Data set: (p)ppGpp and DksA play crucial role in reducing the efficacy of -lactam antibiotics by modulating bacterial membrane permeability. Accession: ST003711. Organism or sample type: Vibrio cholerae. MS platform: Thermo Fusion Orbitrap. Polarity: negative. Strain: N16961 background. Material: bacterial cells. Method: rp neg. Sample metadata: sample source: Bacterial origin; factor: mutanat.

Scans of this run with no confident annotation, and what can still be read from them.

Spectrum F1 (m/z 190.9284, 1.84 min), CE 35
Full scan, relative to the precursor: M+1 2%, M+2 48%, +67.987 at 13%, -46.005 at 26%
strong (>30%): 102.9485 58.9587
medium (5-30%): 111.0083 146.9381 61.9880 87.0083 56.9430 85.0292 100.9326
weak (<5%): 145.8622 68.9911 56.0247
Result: Likely inorganic or metal-containing ion.

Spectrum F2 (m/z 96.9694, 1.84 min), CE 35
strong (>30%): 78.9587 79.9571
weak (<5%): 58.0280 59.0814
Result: Likely inorganic or metal-containing ion. The spectrum may be mixed.

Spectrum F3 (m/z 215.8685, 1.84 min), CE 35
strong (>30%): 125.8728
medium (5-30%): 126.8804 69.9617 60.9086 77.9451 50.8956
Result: Likely inorganic or metal-containing ion.

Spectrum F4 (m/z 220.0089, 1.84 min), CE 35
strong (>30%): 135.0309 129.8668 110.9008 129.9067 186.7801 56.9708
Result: Likely inorganic or metal-containing ion. The spectrum may be mixed.

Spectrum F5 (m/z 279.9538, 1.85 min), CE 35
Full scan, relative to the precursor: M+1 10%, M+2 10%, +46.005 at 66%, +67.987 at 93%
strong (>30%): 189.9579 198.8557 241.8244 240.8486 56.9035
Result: Likely inorganic or metal-containing ion.

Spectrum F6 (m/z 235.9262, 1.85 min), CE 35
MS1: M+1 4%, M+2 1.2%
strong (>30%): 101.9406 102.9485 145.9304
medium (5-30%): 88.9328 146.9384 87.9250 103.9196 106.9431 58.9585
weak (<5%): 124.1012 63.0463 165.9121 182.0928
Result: Likely inorganic or metal-containing ion.

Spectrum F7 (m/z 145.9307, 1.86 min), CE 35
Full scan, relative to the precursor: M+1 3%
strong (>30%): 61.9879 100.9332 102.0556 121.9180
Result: Likely inorganic or metal-containing ion. A better scan would help confirm this.

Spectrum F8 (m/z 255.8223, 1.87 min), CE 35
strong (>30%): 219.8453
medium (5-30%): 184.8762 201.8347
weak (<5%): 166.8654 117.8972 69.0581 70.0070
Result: Likely inorganic or metal-containing ion.

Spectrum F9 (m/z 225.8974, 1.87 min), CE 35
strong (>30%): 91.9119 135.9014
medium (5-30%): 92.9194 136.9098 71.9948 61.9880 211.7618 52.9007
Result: Likely inorganic or metal-containing ion.

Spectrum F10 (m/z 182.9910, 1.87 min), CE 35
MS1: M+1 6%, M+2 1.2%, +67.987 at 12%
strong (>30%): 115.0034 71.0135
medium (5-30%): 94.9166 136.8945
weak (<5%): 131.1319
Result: [M-H+HCOONa]- of C4H4O4; best candidate, uncertain: Fumaric acid, O=C(O)C=CC(=O)O. This ion alone may not settle the call.
Fragment ions: 71.0135: C3H3O2- loss of C2HNaO4; 115.0034: C4H3O4- loss of CHNaO2

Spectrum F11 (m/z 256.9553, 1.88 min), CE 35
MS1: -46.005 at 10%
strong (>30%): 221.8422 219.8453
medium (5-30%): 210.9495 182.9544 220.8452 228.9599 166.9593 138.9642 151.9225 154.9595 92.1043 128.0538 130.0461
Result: Likely inorganic or metal-containing ion.

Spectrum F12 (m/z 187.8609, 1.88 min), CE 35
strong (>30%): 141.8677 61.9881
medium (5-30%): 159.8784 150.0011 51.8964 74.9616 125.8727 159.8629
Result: Likely inorganic or metal-containing ion.

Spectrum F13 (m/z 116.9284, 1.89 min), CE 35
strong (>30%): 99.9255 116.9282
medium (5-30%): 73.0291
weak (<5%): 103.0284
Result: Likely inorganic or metal-containing ion.

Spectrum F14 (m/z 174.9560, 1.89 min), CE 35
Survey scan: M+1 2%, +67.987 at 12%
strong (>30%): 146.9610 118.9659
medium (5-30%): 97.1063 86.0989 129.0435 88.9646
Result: Likely inorganic or metal-containing ion.

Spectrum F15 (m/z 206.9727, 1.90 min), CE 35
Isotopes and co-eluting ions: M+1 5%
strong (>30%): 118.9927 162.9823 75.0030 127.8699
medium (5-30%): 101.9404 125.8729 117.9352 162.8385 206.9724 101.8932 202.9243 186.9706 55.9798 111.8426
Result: Likely inorganic or metal-containing ion.

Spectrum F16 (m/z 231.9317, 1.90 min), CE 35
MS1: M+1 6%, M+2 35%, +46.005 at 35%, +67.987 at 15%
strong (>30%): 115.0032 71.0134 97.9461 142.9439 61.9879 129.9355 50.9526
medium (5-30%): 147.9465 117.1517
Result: Likely inorganic or metal-containing ion. A better scan would help confirm this.

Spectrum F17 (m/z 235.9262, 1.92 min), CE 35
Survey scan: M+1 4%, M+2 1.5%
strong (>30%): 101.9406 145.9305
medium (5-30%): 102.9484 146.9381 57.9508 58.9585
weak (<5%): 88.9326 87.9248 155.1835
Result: Likely inorganic or metal-containing ion.

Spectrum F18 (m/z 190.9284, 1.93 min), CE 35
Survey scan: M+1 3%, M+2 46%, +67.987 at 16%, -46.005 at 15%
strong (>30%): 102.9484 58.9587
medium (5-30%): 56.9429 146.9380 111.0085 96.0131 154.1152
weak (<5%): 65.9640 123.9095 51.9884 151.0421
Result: Likely inorganic or metal-containing ion.

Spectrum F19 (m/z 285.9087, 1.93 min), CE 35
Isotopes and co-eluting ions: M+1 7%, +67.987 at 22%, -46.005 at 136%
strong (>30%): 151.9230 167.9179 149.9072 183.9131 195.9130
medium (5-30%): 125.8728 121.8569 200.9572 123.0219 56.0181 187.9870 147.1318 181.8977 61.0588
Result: Likely inorganic or metal-containing ion.

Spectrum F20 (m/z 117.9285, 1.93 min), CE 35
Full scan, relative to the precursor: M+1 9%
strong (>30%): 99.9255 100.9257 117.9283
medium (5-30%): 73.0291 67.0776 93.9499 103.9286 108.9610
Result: Likely inorganic or metal-containing ion.

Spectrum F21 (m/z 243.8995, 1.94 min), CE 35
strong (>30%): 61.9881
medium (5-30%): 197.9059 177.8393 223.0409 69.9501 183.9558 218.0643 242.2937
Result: Likely inorganic or metal-containing ion. A better scan would help confirm this.

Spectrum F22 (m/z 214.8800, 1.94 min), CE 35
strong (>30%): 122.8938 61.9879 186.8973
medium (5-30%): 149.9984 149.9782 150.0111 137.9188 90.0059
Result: Likely inorganic or metal-containing ion. A better scan would help confirm this.

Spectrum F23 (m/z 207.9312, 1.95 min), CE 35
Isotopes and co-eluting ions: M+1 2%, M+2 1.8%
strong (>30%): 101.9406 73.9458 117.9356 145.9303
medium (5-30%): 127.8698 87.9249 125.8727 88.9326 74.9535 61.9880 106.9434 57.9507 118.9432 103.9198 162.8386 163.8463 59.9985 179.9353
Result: Likely inorganic or metal-containing ion.

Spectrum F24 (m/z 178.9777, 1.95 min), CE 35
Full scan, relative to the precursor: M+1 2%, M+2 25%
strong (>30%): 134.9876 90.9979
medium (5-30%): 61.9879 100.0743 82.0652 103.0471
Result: Likely inorganic or metal-containing ion. A better scan would help confirm this.

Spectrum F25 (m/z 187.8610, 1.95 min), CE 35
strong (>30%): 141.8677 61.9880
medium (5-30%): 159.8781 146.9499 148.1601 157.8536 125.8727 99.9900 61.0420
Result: Likely inorganic or metal-containing ion. A better scan would help confirm this.
